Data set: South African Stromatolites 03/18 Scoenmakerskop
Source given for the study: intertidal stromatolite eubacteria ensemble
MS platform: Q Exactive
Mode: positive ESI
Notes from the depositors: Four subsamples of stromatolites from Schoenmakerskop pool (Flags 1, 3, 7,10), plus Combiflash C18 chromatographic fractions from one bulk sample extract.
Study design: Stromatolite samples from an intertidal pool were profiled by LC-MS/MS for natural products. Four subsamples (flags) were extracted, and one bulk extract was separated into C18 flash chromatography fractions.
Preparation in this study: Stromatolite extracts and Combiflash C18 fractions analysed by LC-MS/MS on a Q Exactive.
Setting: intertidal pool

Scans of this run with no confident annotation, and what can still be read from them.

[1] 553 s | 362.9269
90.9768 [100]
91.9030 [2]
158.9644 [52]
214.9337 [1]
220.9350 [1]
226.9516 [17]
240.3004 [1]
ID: Reads as inorganic or metal-containing ion. Estimated probability 0.80.

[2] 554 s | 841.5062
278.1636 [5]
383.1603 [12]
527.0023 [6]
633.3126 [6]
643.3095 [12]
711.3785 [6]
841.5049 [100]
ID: Ion formula probably C47H70N4NaO8+. Another ion of the same compound would help confirm this. Estimated probability 0.61.
Peak formulas, by exact mass: 841.5049 C47H70N4NaO8+ (precursor) | 643.3095 C34H44N4NaO7+ | 383.1603 C21H23N2O5+ | 278.1636 C16H21N3Na+

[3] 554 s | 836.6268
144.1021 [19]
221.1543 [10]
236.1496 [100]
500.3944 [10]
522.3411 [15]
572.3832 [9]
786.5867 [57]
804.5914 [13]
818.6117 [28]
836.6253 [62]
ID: Fragments with one fitting formula: 144.1021 C7H14NO2+.

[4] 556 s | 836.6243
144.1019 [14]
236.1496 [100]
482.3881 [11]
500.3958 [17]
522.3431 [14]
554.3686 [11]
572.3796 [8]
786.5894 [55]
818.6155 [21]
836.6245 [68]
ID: Neutral losses: H2O to 818.6155. Fragments with one fitting formula: 144.1019 C7H14NO2+.

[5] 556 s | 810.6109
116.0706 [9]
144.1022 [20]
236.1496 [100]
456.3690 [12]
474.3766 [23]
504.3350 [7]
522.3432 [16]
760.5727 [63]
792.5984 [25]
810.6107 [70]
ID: Neutral losses: H2O to 792.5984. Fragments with one fitting formula: 144.1022 C7H14NO2+, 116.0706 C5H10NO2+.

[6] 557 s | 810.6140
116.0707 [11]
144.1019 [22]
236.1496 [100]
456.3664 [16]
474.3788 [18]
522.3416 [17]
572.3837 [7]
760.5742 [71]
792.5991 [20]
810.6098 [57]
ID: Fragments with one fitting formula: 144.1019 C7H14NO2+, 116.0707 C5H10NO2+.

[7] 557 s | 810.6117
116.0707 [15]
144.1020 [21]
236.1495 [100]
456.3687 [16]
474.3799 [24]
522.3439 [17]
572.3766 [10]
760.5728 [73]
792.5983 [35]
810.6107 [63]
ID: Fragments with one fitting formula: 144.1020 C7H14NO2+, 116.0707 C5H10NO2+.

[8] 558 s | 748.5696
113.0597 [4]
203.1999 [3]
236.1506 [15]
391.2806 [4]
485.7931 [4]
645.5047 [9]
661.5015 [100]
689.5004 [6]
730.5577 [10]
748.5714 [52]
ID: Candidate ion formulas, none certain: C42H79NNaO8+ 0.75. Top candidate: [M+Na]+ of C42H79NO8. Assuming C42H79NNaO8+: main product ions: 730.5577 C42H77NNaO7+, 689.5004 C39H70NaO8+, 661.5015 C38H70NaO7+, 645.5047 C38H70NaO6+, 236.1506 C10H22NO5+, 113.0597 C6H9O2+.

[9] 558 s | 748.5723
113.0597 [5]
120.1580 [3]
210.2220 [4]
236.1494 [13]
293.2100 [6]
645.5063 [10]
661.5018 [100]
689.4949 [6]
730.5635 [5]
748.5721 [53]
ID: Fragments with one fitting formula: 113.0597 C6H9O2+. Candidate ion formulas, none certain: C42H79NNaO8+ 0.18.

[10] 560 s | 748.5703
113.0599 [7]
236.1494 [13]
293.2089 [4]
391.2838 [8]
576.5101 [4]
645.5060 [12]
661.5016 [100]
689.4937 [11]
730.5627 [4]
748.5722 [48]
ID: Fragments with one fitting formula: 113.0599 C6H9O2+. Candidate ion formulas, none certain: C42H79NNaO8+ 0.43.

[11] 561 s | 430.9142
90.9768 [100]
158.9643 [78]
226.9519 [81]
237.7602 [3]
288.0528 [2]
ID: Likely salt cluster ion: C6H6O12Na7+. Estimated probability 0.84.

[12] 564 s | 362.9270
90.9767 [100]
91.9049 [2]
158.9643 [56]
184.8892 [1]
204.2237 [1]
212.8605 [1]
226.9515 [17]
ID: Likely salt cluster ion: C5H5O10Na6+. Estimated probability 0.94.

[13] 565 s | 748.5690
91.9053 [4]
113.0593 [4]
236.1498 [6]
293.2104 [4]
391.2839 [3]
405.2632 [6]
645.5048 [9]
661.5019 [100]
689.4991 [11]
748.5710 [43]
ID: Candidate ion formulas, none certain: C42H79NNaO8+ 0.17.

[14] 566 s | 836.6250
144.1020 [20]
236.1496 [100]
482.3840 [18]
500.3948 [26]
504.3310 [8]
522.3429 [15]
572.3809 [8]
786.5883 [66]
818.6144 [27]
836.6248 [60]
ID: Neutral losses: H2O to 818.6144. Fragments with one fitting formula: 144.1020 C7H14NO2+.

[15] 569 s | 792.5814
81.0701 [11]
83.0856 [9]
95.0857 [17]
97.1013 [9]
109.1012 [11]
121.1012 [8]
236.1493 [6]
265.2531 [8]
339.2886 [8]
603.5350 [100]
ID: Fragments with one fitting formula: 121.1012 C9H13+, 109.1012 C8H13+, 97.1013 C7H13+, 95.0857 C7H11+, 83.0856 C6H11+, 81.0701 C6H9+.

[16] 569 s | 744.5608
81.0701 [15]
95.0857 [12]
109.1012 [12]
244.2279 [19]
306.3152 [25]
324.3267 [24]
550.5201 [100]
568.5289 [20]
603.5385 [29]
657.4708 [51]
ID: Ion C41H78NO10+, likely [M+H]+ of C41H77NO10; structure open. Likely class: Sphingolipids. Estimated probability 0.89.
Peak formulas, by exact mass: 568.5289 C35H70NO4+ | 550.5201 C35H68NO3+ | 324.3267 C21H42NO+ | 306.3152 C21H40N+ | 244.2279 C14H30NO2+ | 109.1012 C8H13+ | 95.0857 C7H11+ | 81.0701 C6H9+
Structure candidates for C41H77NO10 [M+H]+, most likely first: 0.30 CCCCCCCCCCCCC(O)C(=O)NC(COC1OC(C(=O)O)C(O)C(O)C1O)C(O)CCCCCCCCCC1CC1CCCCCC | 0.70 something else

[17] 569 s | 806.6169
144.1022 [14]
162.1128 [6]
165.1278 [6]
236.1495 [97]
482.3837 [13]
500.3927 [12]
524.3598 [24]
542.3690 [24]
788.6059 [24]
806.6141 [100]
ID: Neutral losses: H2O to 788.6059. Fragments with one fitting formula: 165.1278 C11H17O+, 162.1128 C7H16NO3+, 144.1022 C7H14NO2+.

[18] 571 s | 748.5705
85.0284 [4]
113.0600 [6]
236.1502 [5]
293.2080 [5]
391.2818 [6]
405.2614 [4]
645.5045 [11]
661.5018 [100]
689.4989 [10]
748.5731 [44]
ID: Fragments with one fitting formula: 113.0600 C6H9O2+. Candidate ion formulas, none certain: C42H79NNaO8+ 0.25.

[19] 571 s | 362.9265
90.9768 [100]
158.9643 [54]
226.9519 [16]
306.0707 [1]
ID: Likely salt cluster ion: C5H5O10Na6+. Estimated probability 0.94.

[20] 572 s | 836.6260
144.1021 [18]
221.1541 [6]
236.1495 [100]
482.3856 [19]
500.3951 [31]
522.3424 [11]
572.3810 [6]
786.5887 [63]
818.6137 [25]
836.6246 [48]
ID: Neutral losses: H2O to 818.6137. Fragments with one fitting formula: 144.1021 C7H14NO2+.

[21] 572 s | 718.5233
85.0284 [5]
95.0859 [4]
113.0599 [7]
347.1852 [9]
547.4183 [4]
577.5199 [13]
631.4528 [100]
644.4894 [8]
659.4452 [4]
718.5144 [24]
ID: Fragments with one fitting formula: 113.0599 C6H9O2+, 85.0284 C4H5O2+.

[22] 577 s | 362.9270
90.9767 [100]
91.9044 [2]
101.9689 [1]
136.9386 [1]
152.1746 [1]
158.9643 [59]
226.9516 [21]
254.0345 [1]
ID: Reads as inorganic or metal-containing ion. Estimated probability 0.80.

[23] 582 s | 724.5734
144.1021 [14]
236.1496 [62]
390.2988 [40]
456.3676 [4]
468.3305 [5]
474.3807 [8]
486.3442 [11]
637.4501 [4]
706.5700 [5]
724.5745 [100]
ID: Ion formula probably C42H78NO8+. Another ion of the same compound would help confirm this. Estimated probability 0.72.
Peak formulas, by exact mass: 724.5745 C42H78NO8+ (precursor) | 486.3442 C26H48NO7+ | 474.3807 C26H52NO6+ | 456.3676 C26H50NO5+ | 236.1496 C10H22NO5+ | 144.1021 C7H14NO2+

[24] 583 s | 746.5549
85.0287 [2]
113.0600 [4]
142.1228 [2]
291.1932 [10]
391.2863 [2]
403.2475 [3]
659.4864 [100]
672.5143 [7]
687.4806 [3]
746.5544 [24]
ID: Ion formula probably C42H77NNaO8+. Likely class: Sphingolipids. Another ion of the same compound would help confirm this. Estimated probability 0.84.
Peak formulas, by exact mass: 746.5544 C42H77NNaO8+ (precursor) | 291.1932 C16H28NaO3+

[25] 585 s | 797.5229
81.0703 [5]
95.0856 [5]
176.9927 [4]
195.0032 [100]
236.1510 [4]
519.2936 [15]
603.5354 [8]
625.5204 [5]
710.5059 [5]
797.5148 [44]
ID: Fragments with one fitting formula: 95.0856 C7H11+, 81.0703 C6H9+.

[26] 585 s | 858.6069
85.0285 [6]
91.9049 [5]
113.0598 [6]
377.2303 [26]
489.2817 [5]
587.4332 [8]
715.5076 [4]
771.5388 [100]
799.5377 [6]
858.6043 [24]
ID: Fragments with one fitting formula: 113.0598 C6H9O2+, 85.0285 C4H5O2+.

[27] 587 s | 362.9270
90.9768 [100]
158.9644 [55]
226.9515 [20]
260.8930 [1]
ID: Reads as inorganic or metal-containing ion. Estimated probability 0.80.

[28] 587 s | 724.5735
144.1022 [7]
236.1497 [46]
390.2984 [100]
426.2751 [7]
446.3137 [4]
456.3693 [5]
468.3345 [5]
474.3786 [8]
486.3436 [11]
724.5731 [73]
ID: Candidate ion formulas, none certain: C42H78NO8+ 0.87. Top candidate: [M+H]+ of C42H77NO8. Assuming C42H78NO8+: fragment formulas: 486.3436 C26H48NO7+, 474.3786 C26H52NO6+, 468.3345 C26H46NO6+, 456.3693 C26H50NO5+, 236.1497 C10H22NO5+, 144.1022 C7H14NO2+.

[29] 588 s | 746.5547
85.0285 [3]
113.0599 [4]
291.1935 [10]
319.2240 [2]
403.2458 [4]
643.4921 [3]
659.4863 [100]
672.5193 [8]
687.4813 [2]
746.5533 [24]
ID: Ion formula probably C42H77NNaO8+. Likely class: Sphingolipids. Another ion of the same compound would help confirm this. Estimated probability 0.85.
Peak formulas, by exact mass: 746.5533 C42H77NNaO8+ (precursor) | 291.1935 C16H28NaO3+ | 113.0599 C6H9O2+

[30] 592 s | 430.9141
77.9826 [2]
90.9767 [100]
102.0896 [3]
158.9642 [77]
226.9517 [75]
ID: Likely salt cluster ion: C6H6O12Na7+. Estimated probability 0.84.

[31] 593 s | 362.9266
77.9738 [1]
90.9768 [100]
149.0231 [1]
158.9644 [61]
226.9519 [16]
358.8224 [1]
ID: Likely salt cluster ion: C5H5O10Na6+. Estimated probability 0.94.

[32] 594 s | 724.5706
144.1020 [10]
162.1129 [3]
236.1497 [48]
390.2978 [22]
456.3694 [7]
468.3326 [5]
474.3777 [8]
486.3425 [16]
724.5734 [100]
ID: Fragments with one fitting formula: 162.1129 C7H16NO3+, 144.1020 C7H14NO2+. Candidate ion formulas, none certain: C42H78NO8+ 0.41; C40H79NNaO8+ 0.20.

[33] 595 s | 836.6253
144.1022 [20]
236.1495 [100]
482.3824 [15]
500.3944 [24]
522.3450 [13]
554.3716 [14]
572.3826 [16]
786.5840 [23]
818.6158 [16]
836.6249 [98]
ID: Neutral losses: H2O to 818.6158. Fragments with one fitting formula: 144.1022 C7H14NO2+.

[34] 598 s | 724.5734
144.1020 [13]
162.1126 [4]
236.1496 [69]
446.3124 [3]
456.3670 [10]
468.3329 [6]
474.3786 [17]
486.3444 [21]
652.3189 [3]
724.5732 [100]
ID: Ion formula probably C42H78NO8+.
Peak formulas, by exact mass: 724.5732 C42H78NO8+ (precursor) | 486.3444 C26H48NO7+ | 474.3786 C26H52NO6+ | 468.3329 C26H46NO6+ | 456.3670 C26H50NO5+ | 446.3124 C23H44NO7+ | 236.1496 C10H22NO5+ | 162.1126 C7H16NO3+ | 144.1020 C7H14NO2+
